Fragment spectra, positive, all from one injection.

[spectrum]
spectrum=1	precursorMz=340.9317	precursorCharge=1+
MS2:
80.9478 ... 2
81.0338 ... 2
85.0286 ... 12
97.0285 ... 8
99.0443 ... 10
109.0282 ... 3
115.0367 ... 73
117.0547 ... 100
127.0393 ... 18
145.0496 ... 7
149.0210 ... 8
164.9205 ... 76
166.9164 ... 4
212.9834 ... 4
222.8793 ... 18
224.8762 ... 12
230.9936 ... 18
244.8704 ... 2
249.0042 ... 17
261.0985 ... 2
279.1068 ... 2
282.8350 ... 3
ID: Likely inorganic or metal-containing ion. This scan alone may not settle the call. Estimated probability 0.78. Elutes at 0.6 min.

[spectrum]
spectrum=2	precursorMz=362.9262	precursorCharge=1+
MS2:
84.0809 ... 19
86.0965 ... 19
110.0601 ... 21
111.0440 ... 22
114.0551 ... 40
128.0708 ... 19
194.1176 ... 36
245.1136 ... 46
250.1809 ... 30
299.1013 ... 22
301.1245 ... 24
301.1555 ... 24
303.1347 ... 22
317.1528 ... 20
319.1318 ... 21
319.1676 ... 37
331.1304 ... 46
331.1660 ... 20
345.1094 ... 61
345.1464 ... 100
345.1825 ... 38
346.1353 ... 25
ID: Likely inorganic or metal-containing ion. This scan alone may not settle the call. Estimated probability 0.78. Elutes at 0.7 min.

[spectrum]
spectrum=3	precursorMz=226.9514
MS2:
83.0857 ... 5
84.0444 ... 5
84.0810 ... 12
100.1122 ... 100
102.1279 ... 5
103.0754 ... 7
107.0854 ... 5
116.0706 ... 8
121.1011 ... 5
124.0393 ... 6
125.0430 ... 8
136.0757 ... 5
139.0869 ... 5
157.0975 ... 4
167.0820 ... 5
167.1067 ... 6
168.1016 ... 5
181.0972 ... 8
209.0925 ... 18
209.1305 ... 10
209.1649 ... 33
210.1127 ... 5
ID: Likely inorganic or metal-containing ion. This scan alone may not settle the call. Estimated probability 0.78. Elutes at 0.6 min.

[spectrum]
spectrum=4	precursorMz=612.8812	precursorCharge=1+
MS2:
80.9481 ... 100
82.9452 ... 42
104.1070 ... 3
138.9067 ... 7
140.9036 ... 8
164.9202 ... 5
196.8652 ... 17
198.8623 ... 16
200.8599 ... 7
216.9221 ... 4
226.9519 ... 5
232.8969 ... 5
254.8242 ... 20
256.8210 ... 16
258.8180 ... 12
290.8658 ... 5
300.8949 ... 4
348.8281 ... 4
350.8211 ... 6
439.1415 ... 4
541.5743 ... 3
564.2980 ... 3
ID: Likely inorganic or metal-containing ion. Estimated probability 0.80. Elutes at 0.6 min.

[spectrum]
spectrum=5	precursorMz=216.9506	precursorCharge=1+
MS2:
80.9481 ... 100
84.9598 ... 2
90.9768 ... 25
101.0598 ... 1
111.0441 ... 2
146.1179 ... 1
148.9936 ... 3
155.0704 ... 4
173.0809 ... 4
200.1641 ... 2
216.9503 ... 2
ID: Likely inorganic or metal-containing ion. Estimated probability 0.80. Elutes at 0.6 min.

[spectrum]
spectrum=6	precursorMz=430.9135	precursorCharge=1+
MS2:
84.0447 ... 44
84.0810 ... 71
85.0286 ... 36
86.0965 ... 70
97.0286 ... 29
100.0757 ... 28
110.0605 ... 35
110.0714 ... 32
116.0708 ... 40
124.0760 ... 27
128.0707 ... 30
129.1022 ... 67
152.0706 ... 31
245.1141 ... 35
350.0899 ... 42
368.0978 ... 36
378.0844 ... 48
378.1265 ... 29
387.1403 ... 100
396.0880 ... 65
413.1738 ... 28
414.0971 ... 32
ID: Likely inorganic or metal-containing ion. This scan alone may not settle the call. Estimated probability 0.73. Elutes at 0.7 min.

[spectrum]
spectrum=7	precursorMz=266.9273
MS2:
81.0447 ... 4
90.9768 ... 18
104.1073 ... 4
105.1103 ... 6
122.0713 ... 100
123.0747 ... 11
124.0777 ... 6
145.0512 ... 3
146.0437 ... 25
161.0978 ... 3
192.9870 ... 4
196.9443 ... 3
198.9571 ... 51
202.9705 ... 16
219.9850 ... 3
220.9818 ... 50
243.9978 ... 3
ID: Likely inorganic or metal-containing ion. This scan alone may not settle the call. Estimated probability 0.78. Elutes at 0.6 min.

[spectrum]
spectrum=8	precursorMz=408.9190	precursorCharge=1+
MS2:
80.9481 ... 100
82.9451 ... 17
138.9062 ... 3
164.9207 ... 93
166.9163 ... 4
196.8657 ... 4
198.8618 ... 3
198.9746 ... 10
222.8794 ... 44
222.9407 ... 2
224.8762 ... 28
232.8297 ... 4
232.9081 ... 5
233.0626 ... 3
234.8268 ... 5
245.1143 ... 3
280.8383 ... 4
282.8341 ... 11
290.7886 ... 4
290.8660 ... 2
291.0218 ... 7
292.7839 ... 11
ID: Likely inorganic or metal-containing ion. Estimated probability 0.80. Elutes at 0.6 min.

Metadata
Source given for the study: Ocean Environmental Samples
MS platform: Q Exactive
Method: Q Exactive
Dataset: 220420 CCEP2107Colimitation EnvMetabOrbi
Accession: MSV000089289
